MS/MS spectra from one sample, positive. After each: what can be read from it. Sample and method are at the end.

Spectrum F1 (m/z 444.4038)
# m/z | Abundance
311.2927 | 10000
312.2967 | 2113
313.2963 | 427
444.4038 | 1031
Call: Ion formula probably C26H54NO4+. RT = 9.4 min.
Possible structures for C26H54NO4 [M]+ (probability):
- 0.11 CCCCCCCCCCCCCCCCCC(=O)OCC[N+](C)(C)CCOCCO (in silico)
- 0.89 none of these

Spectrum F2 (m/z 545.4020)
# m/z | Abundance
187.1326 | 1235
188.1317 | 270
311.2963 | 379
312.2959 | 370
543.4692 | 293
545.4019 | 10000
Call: Ion C28H58NaO8+, likely [M+Na]+ of C28H58O8; structure open. Another ion of the same compound would help confirm this. RT = 9.5 min

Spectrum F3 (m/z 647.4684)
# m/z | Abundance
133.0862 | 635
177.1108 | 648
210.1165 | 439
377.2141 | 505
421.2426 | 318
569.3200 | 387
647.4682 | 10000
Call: Ion formula probably C33H68NaO10+. This scan alone may not settle the call. RT = 9.9 min.
Possible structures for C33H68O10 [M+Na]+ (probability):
- 0.15 CCCCCCCCCCCCCCCOCCOCCOCCOCCOCCOCCOCCOCCOCCO
- 0.06 CCCCCCCCCCCCOCC(C)OCC(C)OCC(C)OCCOCCOCCOCCOCCOCCO
- 0.05 CCCCCCCCCCCCCOCCOCCOCCOCCOCCOCCOCCOCCOCCOCC
- 0.74 none of these

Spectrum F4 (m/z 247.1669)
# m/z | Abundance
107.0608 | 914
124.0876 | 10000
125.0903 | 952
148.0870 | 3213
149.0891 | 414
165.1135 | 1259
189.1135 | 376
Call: Ion formula probably C12H19N6+. RT = 14.2 min

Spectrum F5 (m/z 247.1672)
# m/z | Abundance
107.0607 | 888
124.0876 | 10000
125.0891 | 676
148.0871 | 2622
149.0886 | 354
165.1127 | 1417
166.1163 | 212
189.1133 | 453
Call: Ion formula probably C12H19N6+. RT = 14.3 min

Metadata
Species named by the depositors: Homo sapiens
MS platform: maXis
Sample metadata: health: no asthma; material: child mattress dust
Study: Mattress Dust
